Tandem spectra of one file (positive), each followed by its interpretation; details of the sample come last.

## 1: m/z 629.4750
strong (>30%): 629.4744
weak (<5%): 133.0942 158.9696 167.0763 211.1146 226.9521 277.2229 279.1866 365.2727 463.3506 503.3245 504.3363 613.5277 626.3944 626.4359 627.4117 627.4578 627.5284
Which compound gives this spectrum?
Ion formula probably C37H66NaO6+. A better scan would help confirm this. It comes off at 9.3 min.

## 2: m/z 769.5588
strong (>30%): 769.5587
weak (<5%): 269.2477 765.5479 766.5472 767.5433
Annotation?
Ion formula probably C43H79NO8P+. The selected precursor is its M+1 isotope peak. It comes off at 9.3 min.

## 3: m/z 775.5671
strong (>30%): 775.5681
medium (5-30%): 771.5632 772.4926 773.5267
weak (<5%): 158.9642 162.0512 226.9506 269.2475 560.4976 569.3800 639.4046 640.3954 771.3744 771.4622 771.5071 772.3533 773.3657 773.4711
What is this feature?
Ion formula probably C42H81NO9P+. The selected precursor is its M+1 isotope peak. It comes off at 9.3 min.

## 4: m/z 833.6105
strong (>30%): 833.6104 [C48H86N2O7P+ precursor]
weak (<5%): 283.2621 [C18H35O2+] 284.2629 831.5995
Which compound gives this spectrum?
Ion formula probably C48H86N2O7P+. Another ion of the same compound would help confirm this. (p = 0.61). It comes off at 9.5 min.

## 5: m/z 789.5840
strong (>30%): 789.5842 [C46H82N2O6P+ precursor]
weak (<5%): 184.0754 [C12H10NO+] 787.5764
What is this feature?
C46H82N2O6P+; most likely C46H81N2O6P as [M+H]+. No structure assigned. Class: Sphingolipids. A better scan would help confirm this. (p = 0.80). It comes off at 9.5 min.

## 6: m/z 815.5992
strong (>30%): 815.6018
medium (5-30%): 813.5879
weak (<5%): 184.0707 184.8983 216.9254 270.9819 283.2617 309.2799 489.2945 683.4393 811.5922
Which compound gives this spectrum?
Ion formula probably C48H84N2O6P+. A better scan would help confirm this. It comes off at 9.5 min.

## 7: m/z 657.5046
strong (>30%): 657.5040 [C39H70NaO6+ precursor]
weak (<5%): 531.3630 [C30H52NaO6+ loss of C9H18] 655.4841
What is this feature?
Ion formula probably C39H70NaO6+. A better scan would help confirm this. (p = 0.84). It comes off at 9.6 min.

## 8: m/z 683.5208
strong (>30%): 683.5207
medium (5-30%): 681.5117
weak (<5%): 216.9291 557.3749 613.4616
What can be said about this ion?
Ion formula probably C36H72N2NaO8+. Another ion of the same compound would help confirm this. It comes off at 9.7 min.

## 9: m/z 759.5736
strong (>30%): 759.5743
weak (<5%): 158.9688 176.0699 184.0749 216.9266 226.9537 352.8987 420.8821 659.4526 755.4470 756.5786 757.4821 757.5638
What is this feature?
Ion formula probably C42H81NO8P+. The selected precursor is its M+1 isotope peak. It comes off at 9.7 min.

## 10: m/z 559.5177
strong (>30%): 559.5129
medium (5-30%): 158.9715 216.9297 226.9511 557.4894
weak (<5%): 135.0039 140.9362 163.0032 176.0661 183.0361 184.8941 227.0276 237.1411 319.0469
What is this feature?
Reads as inorganic or metal-containing ion. A better scan would help confirm this. (p = 0.77). It comes off at 9.8 min.

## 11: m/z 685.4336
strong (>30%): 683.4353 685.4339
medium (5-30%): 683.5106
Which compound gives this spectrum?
The ion is C42H63NaO4P+. Another ion of the same compound would help confirm this. It comes off at 9.9 min.

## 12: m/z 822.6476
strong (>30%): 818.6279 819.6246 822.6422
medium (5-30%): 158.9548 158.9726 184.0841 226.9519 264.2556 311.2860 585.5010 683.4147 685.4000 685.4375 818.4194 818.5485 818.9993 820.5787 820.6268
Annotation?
Ion formula probably C46H89NNaO9+. A better scan would help confirm this. It comes off at 10.1 min.

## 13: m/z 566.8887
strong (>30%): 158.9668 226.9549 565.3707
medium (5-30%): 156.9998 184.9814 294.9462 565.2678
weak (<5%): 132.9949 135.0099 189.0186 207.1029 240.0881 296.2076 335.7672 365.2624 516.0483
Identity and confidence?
Reads as inorganic or metal-containing ion. (p = 0.80). It comes off at 10.1 min.

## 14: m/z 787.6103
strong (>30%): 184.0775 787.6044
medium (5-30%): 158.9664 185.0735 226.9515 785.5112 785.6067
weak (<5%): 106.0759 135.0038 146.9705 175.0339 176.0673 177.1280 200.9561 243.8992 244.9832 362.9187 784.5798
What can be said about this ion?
Ion formula probably C44H85NO8P+. The selected precursor is its M+1 isotope peak. It comes off at 10.1 min.

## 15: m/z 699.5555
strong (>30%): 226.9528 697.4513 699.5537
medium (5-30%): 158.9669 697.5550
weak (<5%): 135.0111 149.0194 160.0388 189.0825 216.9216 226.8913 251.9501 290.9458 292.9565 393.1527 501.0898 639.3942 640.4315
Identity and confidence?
Reads as inorganic or metal-containing ion. A better scan would help confirm this. (p = 0.78). It comes off at 10.3 min.

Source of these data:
Source given for the study: animalia
Acquired on: maXis
Preparation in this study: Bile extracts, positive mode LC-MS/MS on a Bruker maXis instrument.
Method: positive mode LC-MS/MS, maXis
Material: bile
Title: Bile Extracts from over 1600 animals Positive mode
